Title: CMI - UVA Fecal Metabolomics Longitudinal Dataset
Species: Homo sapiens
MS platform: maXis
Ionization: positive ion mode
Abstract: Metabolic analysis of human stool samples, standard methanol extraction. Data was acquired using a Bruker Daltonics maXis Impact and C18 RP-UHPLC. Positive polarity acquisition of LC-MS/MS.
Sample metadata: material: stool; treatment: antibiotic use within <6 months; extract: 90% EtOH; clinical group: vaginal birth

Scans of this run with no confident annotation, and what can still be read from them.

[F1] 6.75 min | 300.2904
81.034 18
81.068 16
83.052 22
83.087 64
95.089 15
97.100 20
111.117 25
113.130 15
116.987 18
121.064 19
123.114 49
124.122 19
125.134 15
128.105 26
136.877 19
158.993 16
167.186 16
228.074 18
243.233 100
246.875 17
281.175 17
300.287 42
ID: Ion formula probably C18H38NO2+. This ion alone may not settle the call. Much of the strong signal is not assigned to this ion.

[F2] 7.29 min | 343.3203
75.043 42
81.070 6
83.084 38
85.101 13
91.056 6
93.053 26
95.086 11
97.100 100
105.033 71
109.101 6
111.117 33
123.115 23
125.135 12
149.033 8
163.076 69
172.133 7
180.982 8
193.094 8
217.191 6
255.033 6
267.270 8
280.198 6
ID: Tentatively the lipid MG O-18:1 (C21H42O3, [M+H]+).

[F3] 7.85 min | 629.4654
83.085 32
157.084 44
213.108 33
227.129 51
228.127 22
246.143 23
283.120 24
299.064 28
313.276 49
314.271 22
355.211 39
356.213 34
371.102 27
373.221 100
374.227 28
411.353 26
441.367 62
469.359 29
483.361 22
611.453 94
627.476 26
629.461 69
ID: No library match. Formula: undetermined. Precursor loses H2O to 611.453. Low-mass fragments fit 83.085 C6H11+.

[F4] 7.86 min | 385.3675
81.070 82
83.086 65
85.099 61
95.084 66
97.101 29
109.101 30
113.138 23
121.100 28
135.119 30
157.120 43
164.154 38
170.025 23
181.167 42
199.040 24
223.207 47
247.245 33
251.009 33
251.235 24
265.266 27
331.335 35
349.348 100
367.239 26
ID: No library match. Formula: undetermined. Precursor loses 3 H2O to 331.335. Low-mass fragments fit 109.101 C8H13+, 97.101 C7H13+, 83.086 C6H11+.

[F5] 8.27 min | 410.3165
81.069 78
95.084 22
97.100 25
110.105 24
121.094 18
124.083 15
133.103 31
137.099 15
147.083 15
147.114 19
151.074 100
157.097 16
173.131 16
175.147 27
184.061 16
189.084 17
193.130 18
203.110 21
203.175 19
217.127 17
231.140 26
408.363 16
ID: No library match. Formula: undetermined. Low-mass fragments fit 81.069 C6H9+.

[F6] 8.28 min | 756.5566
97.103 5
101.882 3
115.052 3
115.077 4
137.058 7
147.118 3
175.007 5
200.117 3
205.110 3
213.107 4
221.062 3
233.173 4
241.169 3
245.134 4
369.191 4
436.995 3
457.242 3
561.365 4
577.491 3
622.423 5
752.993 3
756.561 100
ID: Ion formula probably C40H79NNaO10+. This ion alone may not settle the call.

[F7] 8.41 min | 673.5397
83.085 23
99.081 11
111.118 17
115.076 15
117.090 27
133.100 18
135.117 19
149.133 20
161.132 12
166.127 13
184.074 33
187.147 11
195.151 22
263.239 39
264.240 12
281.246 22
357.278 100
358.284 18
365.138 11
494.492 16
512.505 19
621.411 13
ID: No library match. Formula: undetermined. Low-mass fragments fit 161.132 C12H17+, 135.117 C10H15+, 117.090 C6H13O2+, 99.081 C6H11O+.

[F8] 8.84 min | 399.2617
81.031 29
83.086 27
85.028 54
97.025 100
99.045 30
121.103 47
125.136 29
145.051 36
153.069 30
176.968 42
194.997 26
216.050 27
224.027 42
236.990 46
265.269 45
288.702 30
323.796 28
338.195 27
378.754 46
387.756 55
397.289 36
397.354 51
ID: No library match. Formula: undetermined. Low-mass fragments fit 145.051 C7H5N4+, 85.028 C4H5O2+.

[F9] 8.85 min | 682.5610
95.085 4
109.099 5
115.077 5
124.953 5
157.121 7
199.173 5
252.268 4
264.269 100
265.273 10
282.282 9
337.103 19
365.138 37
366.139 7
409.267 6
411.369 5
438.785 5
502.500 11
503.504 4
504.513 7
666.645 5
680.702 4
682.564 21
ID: The ion is C40H76NO7+.

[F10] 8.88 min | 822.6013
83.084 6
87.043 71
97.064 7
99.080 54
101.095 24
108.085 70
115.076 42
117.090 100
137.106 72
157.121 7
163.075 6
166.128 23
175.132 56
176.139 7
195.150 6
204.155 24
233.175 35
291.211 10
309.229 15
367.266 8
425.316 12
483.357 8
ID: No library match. Formula: undetermined. Low-mass fragments fit 117.090 C6H13O2+, 99.080 C6H11O+.

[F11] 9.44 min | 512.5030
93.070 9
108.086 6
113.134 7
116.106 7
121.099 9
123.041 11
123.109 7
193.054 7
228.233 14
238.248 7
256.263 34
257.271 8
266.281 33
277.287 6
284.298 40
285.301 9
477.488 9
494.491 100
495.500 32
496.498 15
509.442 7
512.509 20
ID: Likely formula C32H65NO3 ([M+H]+, ion C32H66NO3+). Likely class: Sphingolipids. Estimated probability 0.81.
Peaks:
- 494.491 C32H64NO2+ loss of H2O
- 277.287 C20H37+
- 256.263 C16H34NO+
- 116.106 C6H14NO+
- 93.070 C7H9+

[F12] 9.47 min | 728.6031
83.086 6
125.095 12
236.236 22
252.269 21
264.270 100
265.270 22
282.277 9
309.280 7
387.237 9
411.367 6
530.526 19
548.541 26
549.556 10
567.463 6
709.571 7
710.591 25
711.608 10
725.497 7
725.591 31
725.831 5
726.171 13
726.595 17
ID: The ion is C42H82NO8+.
